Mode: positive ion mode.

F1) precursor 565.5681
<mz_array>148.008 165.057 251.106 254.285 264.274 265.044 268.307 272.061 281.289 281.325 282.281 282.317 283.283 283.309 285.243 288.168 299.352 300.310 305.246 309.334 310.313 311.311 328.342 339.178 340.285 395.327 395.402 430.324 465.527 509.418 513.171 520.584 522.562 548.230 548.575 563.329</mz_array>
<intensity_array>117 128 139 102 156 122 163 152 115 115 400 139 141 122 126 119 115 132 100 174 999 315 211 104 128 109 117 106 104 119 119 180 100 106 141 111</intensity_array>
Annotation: The ion is C36H73N2O2+. A better scan would help confirm this. RT = 11.0 min

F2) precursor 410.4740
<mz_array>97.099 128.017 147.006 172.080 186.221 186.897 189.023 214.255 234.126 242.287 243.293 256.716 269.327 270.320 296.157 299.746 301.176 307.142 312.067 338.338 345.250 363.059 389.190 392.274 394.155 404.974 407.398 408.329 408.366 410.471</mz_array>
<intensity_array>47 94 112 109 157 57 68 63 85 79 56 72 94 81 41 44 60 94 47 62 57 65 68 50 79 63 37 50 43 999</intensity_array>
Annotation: Best ion formula, uncertain: C28H60N+. A better scan would help confirm this. RT = 11.0 min

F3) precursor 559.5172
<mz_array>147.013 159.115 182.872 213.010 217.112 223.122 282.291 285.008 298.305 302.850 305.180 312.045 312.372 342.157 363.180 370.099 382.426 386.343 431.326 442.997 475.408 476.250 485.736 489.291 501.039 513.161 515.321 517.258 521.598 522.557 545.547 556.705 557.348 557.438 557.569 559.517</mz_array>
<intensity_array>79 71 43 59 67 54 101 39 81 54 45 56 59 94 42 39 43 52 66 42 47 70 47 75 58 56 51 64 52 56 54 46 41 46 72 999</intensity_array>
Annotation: Best ion formula, uncertain: C34H68N2NaO2+. This ion alone may not settle the call. RT = 11.1 min

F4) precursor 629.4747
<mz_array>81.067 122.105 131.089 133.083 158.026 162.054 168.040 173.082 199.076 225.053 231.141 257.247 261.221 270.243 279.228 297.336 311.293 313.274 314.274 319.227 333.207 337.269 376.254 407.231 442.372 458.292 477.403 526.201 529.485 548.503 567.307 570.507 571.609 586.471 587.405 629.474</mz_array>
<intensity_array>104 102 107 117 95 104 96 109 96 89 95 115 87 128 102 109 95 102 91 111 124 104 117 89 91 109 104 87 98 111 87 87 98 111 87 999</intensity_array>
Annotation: Best ion formula, uncertain: C37H66NaO6+. This ion alone may not settle the call. RT = 11.2 min

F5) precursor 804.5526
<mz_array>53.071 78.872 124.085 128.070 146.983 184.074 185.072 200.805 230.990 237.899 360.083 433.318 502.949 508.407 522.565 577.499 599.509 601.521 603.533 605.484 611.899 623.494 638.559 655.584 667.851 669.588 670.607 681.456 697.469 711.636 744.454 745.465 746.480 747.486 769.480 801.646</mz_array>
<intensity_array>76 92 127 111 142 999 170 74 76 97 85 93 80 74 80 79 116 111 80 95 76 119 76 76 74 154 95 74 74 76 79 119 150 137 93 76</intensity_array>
<assignment>"" "" "" "C6H10NO2+" "C4H4O4P+" "" "" "" "" "" "" "" "" "" "" "" "" "C39H69O4+" "C39H71O4+" "" "" "" "" "" "" "" "" "" "" "" "" "" "" "" "" ""</assignment>
Annotation: Ion C46H79NO8P+, likely [M+H-H2O]+ of C46H80NO9P; structure open. (p = 0.74). RT = 11.3 min

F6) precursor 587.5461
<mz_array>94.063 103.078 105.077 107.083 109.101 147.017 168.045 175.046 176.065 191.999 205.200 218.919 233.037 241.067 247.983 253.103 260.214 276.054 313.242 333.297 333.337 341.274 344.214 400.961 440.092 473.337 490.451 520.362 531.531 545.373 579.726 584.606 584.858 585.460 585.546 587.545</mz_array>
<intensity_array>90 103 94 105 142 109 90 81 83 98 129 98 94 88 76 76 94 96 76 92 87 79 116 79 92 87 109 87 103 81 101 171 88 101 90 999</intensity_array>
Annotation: The ion is C36H72N2NaO2+. This ion alone may not settle the call. RT = 11.3 min

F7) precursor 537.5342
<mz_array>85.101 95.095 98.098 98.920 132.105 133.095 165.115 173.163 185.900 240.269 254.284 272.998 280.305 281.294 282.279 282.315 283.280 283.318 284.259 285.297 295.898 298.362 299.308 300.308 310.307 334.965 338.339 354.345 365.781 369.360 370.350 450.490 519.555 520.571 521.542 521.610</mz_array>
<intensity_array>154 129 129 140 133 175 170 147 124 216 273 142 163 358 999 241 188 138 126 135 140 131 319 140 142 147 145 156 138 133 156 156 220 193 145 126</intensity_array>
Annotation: Best ion formula, uncertain: C34H69N2O2+. A better scan would help confirm this. RT = 11.3 min

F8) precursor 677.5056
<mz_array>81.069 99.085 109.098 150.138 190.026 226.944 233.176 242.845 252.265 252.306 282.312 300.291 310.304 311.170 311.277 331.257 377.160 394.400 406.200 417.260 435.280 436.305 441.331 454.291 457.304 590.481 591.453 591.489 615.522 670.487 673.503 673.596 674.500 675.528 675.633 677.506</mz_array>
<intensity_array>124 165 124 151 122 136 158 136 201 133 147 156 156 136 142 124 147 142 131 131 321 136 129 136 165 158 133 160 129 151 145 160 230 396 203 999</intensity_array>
<assignment>"C6H9+" "" "" "" "" "" "" "" "" "" "" "C18H38NO2+" "" "" "" "" "" "C26H52NO+" "" "" "C22H40N2NaO5+" "" "" "" "" "C36H64NO5+ (loss of CH6NNaO2)" "" "" "" "" "" "" "" "" "" "precursor"</assignment>
Annotation: Best ion formula, uncertain: C37H70N2NaO7+. This ion alone may not settle the call. (p = 0.75). RT = 11.4 min

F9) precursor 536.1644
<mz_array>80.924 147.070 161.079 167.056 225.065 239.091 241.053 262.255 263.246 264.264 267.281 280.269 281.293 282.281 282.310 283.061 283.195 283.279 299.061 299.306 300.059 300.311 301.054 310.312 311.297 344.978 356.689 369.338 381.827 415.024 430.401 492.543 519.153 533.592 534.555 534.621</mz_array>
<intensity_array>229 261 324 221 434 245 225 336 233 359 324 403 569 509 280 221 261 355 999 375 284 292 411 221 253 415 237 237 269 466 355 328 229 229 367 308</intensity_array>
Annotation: Likely siloxane background ion. A better scan would help confirm this. (p = 0.93). RT = 11.5 min

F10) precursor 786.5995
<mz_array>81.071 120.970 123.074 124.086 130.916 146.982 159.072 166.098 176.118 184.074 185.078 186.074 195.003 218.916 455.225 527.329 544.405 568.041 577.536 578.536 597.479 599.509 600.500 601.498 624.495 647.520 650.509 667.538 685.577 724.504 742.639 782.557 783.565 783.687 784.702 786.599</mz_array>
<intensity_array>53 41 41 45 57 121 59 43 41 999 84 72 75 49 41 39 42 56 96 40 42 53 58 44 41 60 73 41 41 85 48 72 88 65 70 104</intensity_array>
<assignment>"C6H9+" "" "" "" "" "" "" "" "" "" "" "C8H12NO4+" "C5H8O6P+" "" "" "" "" "" "C41H69O+" "" "C32H70O7P+ (loss of C12H15NO)" "" "" "" "C33H71NO7P+ (loss of C11H14O)" "" "" "C40H76O5P+ (loss of C4H9NO3)" "C44H77O5+ (loss of H8NO3P)" "" "" "" "" "" "" "precursor"</assignment>
Annotation: Best ion formula, uncertain: C44H85NO8P+. (p = 0.80). RT = 11.5 min

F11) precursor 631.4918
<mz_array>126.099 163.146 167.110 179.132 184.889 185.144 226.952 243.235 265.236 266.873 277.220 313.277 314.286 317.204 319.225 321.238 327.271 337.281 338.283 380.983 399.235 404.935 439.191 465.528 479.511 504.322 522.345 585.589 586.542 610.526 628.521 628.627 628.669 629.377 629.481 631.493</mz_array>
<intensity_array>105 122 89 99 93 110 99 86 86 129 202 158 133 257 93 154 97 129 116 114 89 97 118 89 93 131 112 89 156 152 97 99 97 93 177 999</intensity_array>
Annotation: Best ion formula, uncertain: C39H67O6+. A better scan would help confirm this. Some main peaks are unassigned, so the spectrum may be mixed. RT = 11.6 min

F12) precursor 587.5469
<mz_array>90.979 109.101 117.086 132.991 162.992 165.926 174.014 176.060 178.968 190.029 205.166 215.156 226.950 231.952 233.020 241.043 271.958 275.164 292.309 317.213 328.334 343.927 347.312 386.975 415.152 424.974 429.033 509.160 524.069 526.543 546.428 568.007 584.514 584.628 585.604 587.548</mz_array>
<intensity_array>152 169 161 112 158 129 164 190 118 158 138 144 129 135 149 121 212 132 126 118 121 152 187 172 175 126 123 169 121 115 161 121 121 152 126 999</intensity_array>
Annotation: Best ion formula, uncertain: C36H72N2NaO2+. This ion alone may not settle the call. Some main peaks are unassigned, so the spectrum may be mixed. RT = 11.7 min

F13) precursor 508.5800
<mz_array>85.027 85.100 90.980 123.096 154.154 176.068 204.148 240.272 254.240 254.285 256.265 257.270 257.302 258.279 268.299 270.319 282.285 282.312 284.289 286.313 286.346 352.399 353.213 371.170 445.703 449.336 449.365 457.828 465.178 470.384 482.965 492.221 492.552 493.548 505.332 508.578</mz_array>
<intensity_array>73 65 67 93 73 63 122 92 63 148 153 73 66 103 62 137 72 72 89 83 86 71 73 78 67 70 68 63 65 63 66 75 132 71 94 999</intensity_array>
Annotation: Best ion formula, uncertain: C35H74N+. A better scan would help confirm this. RT = 11.7 min

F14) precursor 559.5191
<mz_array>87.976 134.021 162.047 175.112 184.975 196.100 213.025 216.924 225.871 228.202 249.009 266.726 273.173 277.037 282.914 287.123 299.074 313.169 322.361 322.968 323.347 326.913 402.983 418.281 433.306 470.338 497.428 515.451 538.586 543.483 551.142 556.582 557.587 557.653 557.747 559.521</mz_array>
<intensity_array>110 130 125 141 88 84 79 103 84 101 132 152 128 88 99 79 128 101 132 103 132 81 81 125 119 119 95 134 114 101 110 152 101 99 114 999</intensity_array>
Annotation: Best ion formula, uncertain: C34H68N2NaO2+. This ion alone may not settle the call. RT = 11.7 min

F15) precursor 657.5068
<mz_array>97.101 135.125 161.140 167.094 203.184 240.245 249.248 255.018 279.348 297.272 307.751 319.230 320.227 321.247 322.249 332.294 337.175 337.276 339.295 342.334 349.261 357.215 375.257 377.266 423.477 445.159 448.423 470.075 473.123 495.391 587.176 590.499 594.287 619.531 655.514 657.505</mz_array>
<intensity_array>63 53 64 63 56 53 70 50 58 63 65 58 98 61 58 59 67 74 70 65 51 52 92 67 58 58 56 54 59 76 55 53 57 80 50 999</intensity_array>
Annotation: Best ion formula, uncertain: C39H70NaO6+. This ion alone may not settle the call. RT = 11.8 min

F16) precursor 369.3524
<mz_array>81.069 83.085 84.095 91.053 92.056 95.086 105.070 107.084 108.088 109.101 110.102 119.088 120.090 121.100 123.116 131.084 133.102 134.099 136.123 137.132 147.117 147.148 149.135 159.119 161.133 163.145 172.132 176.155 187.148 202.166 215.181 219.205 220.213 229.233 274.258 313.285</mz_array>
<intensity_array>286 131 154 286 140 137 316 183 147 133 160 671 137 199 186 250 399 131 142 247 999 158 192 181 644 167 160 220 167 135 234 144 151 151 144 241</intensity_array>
<assignment>"C6H9+" "C6H11+" "" "C7H7+" "" "C7H11+" "C8H9+" "C8H11+" "" "C8H13+" "" "" "" "C9H13+" "C9H15+" "C10H11+" "C10H13+" "" "" "C10H17+" "C11H15+" "" "" "" "C12H17+" "" "" "" "C14H19+ (loss of C13H26)" "" "" "" "" "" "" "C23H37+ (loss of C4H8)"</assignment>
Annotation: Best ion formula, uncertain: C27H45+. (p = 0.88). RT = 11.8 min

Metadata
Organism listed for the study: Homo sapiens
MS platform: maXis
Preparation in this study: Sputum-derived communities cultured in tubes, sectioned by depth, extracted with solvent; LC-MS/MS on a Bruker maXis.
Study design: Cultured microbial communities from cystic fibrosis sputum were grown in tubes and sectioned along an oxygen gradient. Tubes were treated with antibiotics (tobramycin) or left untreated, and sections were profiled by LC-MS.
Material: sputum culture section
Treatment: untreated
Data set: 3D WinCF Tubes
Keywords: cystic fibrosis
Accession: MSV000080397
